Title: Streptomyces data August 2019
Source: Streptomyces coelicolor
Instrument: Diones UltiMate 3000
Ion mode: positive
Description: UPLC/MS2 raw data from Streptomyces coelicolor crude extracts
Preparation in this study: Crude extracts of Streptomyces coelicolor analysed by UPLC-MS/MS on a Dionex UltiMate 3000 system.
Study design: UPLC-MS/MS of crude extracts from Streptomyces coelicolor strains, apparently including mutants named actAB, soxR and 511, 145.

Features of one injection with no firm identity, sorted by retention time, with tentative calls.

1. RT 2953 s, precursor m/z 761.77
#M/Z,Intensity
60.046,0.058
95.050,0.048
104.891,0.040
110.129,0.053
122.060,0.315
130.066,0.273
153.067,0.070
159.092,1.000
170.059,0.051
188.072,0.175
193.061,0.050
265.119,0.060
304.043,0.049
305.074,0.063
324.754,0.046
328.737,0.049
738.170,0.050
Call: Small ions: 130.066 C9H8N+, 60.046 C2H6NO+.

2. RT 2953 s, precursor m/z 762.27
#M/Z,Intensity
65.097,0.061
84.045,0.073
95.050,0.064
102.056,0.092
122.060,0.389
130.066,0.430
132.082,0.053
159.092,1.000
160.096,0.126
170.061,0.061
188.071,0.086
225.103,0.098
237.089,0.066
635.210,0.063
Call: Small ions: 132.082 C9H10N+, 130.066 C9H8N+, 102.056 C4H8NO2+, 84.045 C4H6NO+.

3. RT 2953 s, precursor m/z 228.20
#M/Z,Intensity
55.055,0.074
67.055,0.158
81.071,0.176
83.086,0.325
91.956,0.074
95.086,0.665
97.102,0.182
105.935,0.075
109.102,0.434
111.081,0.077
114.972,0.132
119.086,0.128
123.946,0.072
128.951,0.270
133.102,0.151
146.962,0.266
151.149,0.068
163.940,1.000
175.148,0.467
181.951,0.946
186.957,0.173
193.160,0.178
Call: No confident match or formula.
